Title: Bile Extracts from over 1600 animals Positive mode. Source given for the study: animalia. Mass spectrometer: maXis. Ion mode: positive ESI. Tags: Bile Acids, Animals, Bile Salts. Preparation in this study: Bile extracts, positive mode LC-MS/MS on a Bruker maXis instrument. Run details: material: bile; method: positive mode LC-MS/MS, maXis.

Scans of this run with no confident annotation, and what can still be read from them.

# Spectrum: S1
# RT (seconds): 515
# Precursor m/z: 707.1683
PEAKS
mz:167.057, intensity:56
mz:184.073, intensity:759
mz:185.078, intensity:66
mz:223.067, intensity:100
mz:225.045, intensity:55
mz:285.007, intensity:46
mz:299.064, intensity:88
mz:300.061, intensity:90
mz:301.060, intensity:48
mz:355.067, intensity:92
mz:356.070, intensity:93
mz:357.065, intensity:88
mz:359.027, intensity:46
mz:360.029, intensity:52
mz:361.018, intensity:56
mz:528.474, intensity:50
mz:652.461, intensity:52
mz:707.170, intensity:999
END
Reads as siloxane background ion. This scan alone may not settle the call.

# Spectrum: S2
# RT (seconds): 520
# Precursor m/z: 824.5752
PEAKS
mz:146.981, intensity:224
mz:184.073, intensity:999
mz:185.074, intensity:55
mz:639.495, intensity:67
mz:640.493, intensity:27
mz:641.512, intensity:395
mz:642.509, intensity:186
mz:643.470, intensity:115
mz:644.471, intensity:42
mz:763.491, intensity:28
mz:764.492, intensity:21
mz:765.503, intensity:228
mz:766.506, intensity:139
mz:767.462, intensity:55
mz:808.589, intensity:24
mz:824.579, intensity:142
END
Tentative composition C46H83NO9P+. This scan alone may not settle the call.
Peak assignments: 184.073 C5H15NO4P+ | 765.503 C43H74O9P+ loss of C3H9N | 766.506 C42H73NO9P+ loss of C4H10 | 824.579 precursor

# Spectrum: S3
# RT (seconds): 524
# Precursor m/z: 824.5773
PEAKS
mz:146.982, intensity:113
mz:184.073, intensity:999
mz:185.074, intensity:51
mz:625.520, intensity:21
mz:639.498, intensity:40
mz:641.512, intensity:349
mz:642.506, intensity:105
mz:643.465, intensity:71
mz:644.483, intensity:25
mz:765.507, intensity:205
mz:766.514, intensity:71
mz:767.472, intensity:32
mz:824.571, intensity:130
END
Likely the lipid PC 38:5;O (C46H82NO9P, [M+H]+).
Peak assignments: 184.073 C5H15NO4P+ | 765.507 C43H74O9P+ loss of C3H9N | 824.571 precursor

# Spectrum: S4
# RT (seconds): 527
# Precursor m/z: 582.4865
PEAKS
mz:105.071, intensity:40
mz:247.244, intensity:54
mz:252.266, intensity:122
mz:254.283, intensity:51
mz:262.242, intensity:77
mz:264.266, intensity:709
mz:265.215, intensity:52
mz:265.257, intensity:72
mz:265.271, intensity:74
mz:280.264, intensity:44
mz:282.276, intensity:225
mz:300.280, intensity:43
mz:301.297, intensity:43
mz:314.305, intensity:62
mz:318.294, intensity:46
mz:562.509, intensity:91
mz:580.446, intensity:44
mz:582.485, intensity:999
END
Likely the lipid Cer 38:6;O3 (C38H65NO4, [M+H-H2O]+).
Peak assignments: 105.071 C8H9+ | 247.244 C18H31+ | 252.266 C17H34N+ | 254.283 C17H36N+ | 264.266 C18H34N+ | 265.215 C17H29O2+ | 280.264 C18H34NO+ | 314.305 C19H40NO2+ | 582.485 precursor

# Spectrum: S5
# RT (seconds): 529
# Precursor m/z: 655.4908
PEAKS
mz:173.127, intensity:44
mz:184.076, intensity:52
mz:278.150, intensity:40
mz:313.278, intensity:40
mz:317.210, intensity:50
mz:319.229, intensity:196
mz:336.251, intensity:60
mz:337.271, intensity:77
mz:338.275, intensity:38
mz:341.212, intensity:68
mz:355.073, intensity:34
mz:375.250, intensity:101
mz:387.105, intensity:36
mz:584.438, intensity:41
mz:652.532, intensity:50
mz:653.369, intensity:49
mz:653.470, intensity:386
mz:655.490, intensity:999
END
Tentative composition C39H68NaO6+. This scan alone may not settle the call.
Peak assignments: 319.229 C20H31O3+ | 341.212 C22H29O3+ | 655.490 precursor

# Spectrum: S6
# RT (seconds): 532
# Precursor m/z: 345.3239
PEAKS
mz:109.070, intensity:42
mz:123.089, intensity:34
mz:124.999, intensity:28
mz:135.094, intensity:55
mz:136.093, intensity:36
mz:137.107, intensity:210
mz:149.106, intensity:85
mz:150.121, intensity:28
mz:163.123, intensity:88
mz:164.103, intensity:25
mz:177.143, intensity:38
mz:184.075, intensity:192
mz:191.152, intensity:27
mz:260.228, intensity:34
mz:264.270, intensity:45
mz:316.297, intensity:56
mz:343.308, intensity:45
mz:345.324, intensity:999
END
Fragments with one fitting formula: 137.107 C8H13N2+.

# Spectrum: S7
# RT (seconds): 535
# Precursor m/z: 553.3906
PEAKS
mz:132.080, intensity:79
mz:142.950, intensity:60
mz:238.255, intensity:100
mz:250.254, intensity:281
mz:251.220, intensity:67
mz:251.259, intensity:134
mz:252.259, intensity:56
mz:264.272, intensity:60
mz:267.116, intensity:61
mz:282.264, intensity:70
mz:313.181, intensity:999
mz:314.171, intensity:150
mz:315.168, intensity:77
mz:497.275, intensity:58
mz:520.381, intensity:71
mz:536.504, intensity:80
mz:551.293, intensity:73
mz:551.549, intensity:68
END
Tentative composition C30H58NaO5S+. This scan alone may not settle the call.
Ranked candidates for C30H58O5S [M+Na]+: 24% Didodecyl 3,3'-sulphinylbispropionate, CCCCCCCCCCCCOC(=O)CC[S+]([O-])CCC(=O)OCCCCCCCCCCCC | 76% none of these

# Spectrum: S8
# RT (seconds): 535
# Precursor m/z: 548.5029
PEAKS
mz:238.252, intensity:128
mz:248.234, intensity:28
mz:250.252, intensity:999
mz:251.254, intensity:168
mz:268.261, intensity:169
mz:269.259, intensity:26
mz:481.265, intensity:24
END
Tentatively the lipid Cer 35:3;O2 (C35H65NO3, [M+H]+).
Peak assignments: 238.252 C16H32N+ | 250.252 C17H32N+ | 268.261 C17H34NO+
